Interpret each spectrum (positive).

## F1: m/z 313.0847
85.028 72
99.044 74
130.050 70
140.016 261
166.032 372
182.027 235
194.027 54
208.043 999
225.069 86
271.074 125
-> Likely Acetaminophen mercapturate, CC(=O)Nc1ccc(O)c(SCC(NC(C)=O)C(=O)O)c1 (C13H16N2O5S, [M+H]+). Likely class: Carboxylic acids and derivatives. Retention time: 81 s.
Structure candidates for C13H16N2O5S [M+H]+, most likely first: Acetaminophen mercapturate, CC(=O)Nc1ccc(O)c(SCC(NC(C)=O)C(=O)O)c1: 75%; something else: 25%
Fragment ions: 85.028 C4H5O2+; 99.044 C5H7O2+; 130.050 C5H8NO3+ (*CC(NC(C)=O)C(=O)O); 140.016 C6H6NOS+; 166.032 C8H8NOS+; 182.027 C8H8NO2S+ (*Sc1cc(NC(C)=O)ccc1O); 194.027 C9H8NO2S+; 208.043 C10H10NO2S+; 225.069 C10H13N2O2S+ (loss of C3H4O3); 271.074 C11H15N2O4S+ (loss of C2H2O)

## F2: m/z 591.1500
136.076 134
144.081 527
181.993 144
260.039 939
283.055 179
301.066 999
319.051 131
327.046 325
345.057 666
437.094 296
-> Low-mass fragments fit 144.081 C10H10N+, 136.076 C8H10NO+. No formula scored well. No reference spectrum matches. Retention time: 98 s.

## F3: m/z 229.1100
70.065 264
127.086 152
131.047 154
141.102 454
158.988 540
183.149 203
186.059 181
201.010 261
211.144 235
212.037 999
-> Low-mass fragments fit 127.086 C6H11N2O+, 70.065 C4H8N+. No formula scored well. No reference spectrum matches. Retention time: 106 s.

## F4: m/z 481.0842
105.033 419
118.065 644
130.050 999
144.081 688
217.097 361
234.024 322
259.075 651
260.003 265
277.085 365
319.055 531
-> Low-mass fragments fit 144.081 C10H10N+, 130.050 C5H8NO3+, 118.065 C8H8N+. No formula scored well. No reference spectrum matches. Retention time: 86 s.

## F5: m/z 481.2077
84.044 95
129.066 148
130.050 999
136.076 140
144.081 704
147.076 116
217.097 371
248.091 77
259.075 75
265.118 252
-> Low-mass fragments fit 147.076 C5H11N2O3+, 144.081 C10H10N+, 136.076 C8H10NO+, 130.050 C5H8NO3+, 129.066 C5H9N2O2+, 84.044 C4H6NO+. Tentative formulas, best first: C25H29N4O6+ 0.15. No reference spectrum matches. Retention time: 90 s.

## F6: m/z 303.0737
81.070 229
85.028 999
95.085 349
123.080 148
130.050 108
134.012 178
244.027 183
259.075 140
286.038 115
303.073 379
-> Tentatively Phenylacetylglutamine, NC(=O)CCC(NC(=O)Cc1ccccc1)C(=O)O (C13H16N2O4, [M+K]+). This ion alone may not settle the call. Retention time: 92 s.
Fragment ions: 81.070 C6H9+; 85.028 C4H5O2+; 95.085 C7H11+; 123.080 C8H11O+; 130.050 C5H8NO3+; 303.073 precursor

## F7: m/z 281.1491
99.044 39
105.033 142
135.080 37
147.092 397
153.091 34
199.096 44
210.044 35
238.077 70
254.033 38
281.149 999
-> Low-mass fragments fit 147.092 C9H11N2+, 99.044 C5H7O2+. Tentative formulas, best first: C14H21N2O4+ 0.27. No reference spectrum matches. Retention time: 83 s.

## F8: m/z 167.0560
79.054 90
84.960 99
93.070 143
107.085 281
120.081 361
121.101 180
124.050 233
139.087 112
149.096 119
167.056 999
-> Likely formula C6H6N4O2 ([M+H]+, ion C6H7N4O2+). Retention time: 83 s.

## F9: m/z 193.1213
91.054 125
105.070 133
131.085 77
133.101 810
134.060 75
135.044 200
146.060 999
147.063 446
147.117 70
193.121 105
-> Best ion formula, uncertain: C12H17O2+. A better scan would help confirm this. Some main peaks are unassigned, so the spectrum may be mixed. Retention time: 81 s.

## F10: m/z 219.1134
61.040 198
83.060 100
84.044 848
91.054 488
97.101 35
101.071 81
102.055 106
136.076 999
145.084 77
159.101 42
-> Likely formula C12H14N2O2 ([M+H]+, ion C12H15N2O2+). Retention time: 92 s.
Fragment ions: 83.060 C4H7N2+; 84.044 C4H6NO+; 91.054 C7H7+; 101.071 C4H9N2O+; 102.055 C4H8NO2+; 136.076 C8H10NO+ (loss of C4H5NO)

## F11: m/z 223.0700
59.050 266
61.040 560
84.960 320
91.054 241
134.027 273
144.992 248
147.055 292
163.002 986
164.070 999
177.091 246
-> Low-mass fragments fit 91.054 C7H7+, 59.050 C3H7O+. No formula scored well. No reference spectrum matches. Retention time: 104 s.

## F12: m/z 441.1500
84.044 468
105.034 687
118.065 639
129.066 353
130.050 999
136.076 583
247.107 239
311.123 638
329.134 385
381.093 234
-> Likely formula C19H24N2O10 ([M+H]+, ion C19H25N2O10+). Retention time: 84 s.
Fragment ions: 84.044 C4H6NO+; 105.034 C7H5O+; 118.065 C8H8N+; 129.066 C5H9N2O2+; 130.050 C5H8NO3+; 136.076 C8H10NO+; 247.107 C13H15N2O3+; 311.123 C14H19N2O6+; 329.134 C14H21N2O7+; 381.093 C16H17N2O9+ (loss of C3H8O)

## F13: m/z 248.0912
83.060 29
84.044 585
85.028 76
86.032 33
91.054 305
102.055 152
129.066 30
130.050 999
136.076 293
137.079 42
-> [M+H-H2O]+ of C13H15NO5; a weak lead is N-Phenylacetylglutamic acid, O=C(O)CCC(NC(=O)Cc1ccccc1)C(=O)O or something close to it. Likely class: Carboxylic acids and derivatives. Retention time: 93 s.
Structure candidates for C13H15NO5 [M+H-H2O]+, most likely first: N-Phenylacetylglutamic acid, O=C(O)CCC(NC(=O)Cc1ccccc1)C(=O)O: 45%; something else: 55%
Fragment ions: 84.044 C4H6NO+; 85.028 C4H5O2+; 91.054 C7H7+; 102.055 C4H8NO2+; 130.050 C5H8NO3+; 136.076 C8H10NO+

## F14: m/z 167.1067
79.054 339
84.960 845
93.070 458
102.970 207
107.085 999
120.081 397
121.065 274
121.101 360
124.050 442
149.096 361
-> Losses from the precursor: H2O to 149.096, CH2O2 to 121.101, C2H6O to 121.065, C2H4O2 to 107.085. Low-mass fragments fit 149.096 C10H13O+, 124.050 C5H6N3O+, 121.101 C9H13+, 121.065 C8H9O+, 120.081 C8H10N+, 107.085 C8H11+, 93.070 C7H9+, 79.054 C6H7+. No formula scored well. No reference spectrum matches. Retention time: 101 s.

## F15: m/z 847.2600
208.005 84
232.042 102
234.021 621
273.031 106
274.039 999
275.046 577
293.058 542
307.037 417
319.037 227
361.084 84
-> Best ion formula, uncertain: C30H40N12NaO16+. This ion alone may not settle the call. Retention time: 91 s.

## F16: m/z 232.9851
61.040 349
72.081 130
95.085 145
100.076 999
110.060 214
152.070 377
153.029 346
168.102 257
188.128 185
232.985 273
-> Losses from the precursor: SO3 to 153.029. Low-mass fragments fit 153.029 C6H5N2O3+. No formula scored well. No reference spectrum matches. Retention time: 105 s.

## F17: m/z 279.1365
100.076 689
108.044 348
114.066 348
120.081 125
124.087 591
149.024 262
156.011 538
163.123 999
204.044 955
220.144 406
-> Low-mass fragments fit 163.123 C10H15N2+, 124.087 C6H10N3+, 120.081 C8H10N+, 100.076 C5H10NO+. No formula scored well. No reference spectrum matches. Retention time: 104 s.

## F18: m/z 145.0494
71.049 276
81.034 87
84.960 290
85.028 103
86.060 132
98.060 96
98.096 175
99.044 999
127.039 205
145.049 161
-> Best ion formula, uncertain: C6H9O4+. Retention time: 104 s.
Fragment ions: 71.049 C4H7O+ (loss of C2H2O3); 81.034 C5H5O+ (loss of CH2O2 + H2O); 85.028 C4H5O2+ (loss of C2H4O2); 99.044 C5H7O2+ (loss of CH2O2); 127.039 C6H7O3+ (loss of H2O); 145.049 precursor

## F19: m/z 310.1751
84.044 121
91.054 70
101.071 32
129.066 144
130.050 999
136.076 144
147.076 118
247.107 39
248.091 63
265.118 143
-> Best ion formula, uncertain: C15H24N3O4+. Likely class: Carboxylic acids and derivatives. Retention time: 88 s.
Fragment ions: 84.044 C4H6NO+; 91.054 C7H7+; 129.066 C5H9N2O2+; 130.050 C5H8NO3+; 136.076 C8H10NO+; 147.076 C5H11N2O3+; 265.118 C13H17N2O4+ (loss of C2H7N)

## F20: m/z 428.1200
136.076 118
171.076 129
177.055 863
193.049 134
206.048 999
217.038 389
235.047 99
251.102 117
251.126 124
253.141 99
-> Low-mass fragments fit 171.076 C7H11N2O3+, 136.076 C8H10NO+. No formula scored well. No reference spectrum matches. Retention time: 105 s.

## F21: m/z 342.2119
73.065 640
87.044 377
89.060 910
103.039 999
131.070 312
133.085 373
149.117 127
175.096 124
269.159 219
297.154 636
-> Likely formula C14H28O8 ([M+NH4]+, ion C14H32NO8+). A better scan would help confirm this. Retention time: 94 s.
Structure candidates for C14H28O8 [M+NH4]+, most likely first: CCOC(=O)COCCOCCOCCOCCOCCO: 34%; something else: 66%
Fragment ions: 73.065 C4H9O+; 87.044 C4H7O2+; 89.060 C4H9O2+; 103.039 C4H7O3+; 131.070 C6H11O3+; 133.085 C6H13O3+; 149.117 C7H17O3+; 175.096 C8H15O4+; 269.159 C11H25O7+ (loss of C3H7NO); 297.154 C12H25O8+ (loss of C2H7N)

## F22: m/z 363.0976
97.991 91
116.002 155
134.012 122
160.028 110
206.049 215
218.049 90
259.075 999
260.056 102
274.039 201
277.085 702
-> Likely calcium adduct ion: CaC14H19N4O5+. Retention time: 90 s.

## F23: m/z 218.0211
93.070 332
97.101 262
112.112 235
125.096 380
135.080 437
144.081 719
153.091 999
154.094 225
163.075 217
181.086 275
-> No formula scored well. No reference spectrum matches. Retention time: 83 s.

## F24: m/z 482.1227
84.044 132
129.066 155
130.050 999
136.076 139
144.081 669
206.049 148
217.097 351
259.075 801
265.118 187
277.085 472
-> Low-mass fragments fit 144.081 C10H10N+, 136.076 C8H10NO+, 130.050 C5H8NO3+, 129.066 C5H9N2O2+, 84.044 C4H6NO+. No formula scored well. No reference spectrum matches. Retention time: 88 s.

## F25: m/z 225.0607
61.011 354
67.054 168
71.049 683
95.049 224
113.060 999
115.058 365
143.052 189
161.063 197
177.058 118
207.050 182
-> Likely formula C8H16O3S2 ([M+H]+, ion C8H17O3S2+). Retention time: 95 s.
Fragment ions: 61.011 C2H5S+; 67.054 C5H7+; 71.049 C4H7O+; 95.049 C6H7O+; 113.060 C6H9O2+; 115.058 C6H11S+; 143.052 C7H11OS+ (loss of CH6O2S); 161.063 C7H13O2S+ (loss of CH4OS); 177.058 C7H13O3S+ (loss of CH4S); 207.050 C8H15O2S2+ (loss of H2O)

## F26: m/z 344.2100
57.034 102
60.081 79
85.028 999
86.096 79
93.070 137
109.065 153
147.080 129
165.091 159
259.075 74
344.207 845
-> Low-mass fragments fit 109.065 C7H9O+, 93.070 C7H9+, 86.096 C5H12N+, 85.028 C4H5O2+, 60.081 C3H10N+, 57.034 C3H5O+. No formula scored well. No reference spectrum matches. Retention time: 88 s.

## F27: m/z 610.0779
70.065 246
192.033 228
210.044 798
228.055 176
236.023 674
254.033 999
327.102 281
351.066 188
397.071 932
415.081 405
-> Low-mass fragments fit 70.065 C4H8N+. No formula scored well. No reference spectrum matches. Retention time: 83 s.

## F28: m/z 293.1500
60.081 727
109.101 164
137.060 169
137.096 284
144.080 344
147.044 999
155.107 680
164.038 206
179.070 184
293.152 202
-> Best ion formula, uncertain: C15H21N2O4+. A better scan would help confirm this. Retention time: 106 s.
Fragment ions: 60.081 C3H10N+; 109.101 C8H13+; 137.060 C8H9O2+; 137.096 C9H13O+; 144.080 C10H10N+; 147.044 C9H7O2+; 155.107 C9H15O2+; 179.070 C10H11O3+; 293.152 precursor

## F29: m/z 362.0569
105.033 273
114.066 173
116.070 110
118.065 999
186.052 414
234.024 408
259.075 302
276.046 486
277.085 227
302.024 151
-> Low-mass fragments fit 118.065 C8H8N+, 116.070 C5H10NO2+, 114.066 C4H8N3O+. No formula scored well. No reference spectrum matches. Retention time: 87 s.

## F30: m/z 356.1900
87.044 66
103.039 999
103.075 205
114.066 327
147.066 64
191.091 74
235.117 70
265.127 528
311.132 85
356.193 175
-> Tentatively CCOC(=O)COCCOCCOCCOCCOCC(=O)O (C14H26O9, [M+NH4]+). Likely class: Carboxylic acids and derivatives. Retention time: 100 s.
Structure candidates for C14H26O9 [M+NH4]+, most likely first: CCOC(=O)COCCOCCOCCOCCOCC(=O)O: 68%; something else: 32%
Fragment ions: 87.044 C4H7O2+; 103.039 C4H7O3+; 103.075 C5H11O2+; 147.066 C6H11O4+; 191.091 C8H15O5+; 235.117 C10H19O6+; 265.127 C11H21O7+ (loss of C3H9NO2); 311.132 C12H23O9+ (loss of C2H7N); 356.193 precursor

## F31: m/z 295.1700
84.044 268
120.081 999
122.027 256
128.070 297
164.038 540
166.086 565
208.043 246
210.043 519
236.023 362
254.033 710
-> Low-mass fragments fit 120.081 C8H10N+, 84.044 C4H6NO+. No formula scored well. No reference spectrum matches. Retention time: 87 s.

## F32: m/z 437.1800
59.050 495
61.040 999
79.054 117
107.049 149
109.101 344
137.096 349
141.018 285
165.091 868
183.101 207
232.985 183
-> Low-mass fragments fit 137.096 C9H13O+, 109.101 C8H13+, 107.049 C7H7O+, 79.054 C6H7+, 59.050 C3H7O+. No formula scored well. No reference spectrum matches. Retention time: 103 s.

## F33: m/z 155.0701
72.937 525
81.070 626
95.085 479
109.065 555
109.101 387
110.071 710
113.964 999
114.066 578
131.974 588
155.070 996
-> Losses from the precursor: CH2O2 to 109.065, C2H2O3 to 81.070. Low-mass fragments fit 114.066 C4H8N3O+, 110.071 C5H8N3+, 109.065 C7H9O+, 95.085 C7H11+, 81.070 C6H9+. No formula scored well. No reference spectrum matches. Retention time: 103 s.

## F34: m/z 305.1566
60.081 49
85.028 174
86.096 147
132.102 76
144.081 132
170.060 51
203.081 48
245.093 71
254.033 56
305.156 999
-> Low-mass fragments fit 132.102 C6H14NO2+, 86.096 C5H12N+, 85.028 C4H5O2+, 60.081 C3H10N+. No formula scored well. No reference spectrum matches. Retention time: 85 s.

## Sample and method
Organism: Homo sapiens
Mass spectrometer: Q Exactive
Preparation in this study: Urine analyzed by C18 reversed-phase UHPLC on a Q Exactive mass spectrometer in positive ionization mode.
Clinical group: healthy
Material: urine
Method: C18 RP-UHPLC positive mode, Q Exactive
Data set: SEED Grants - - Urine
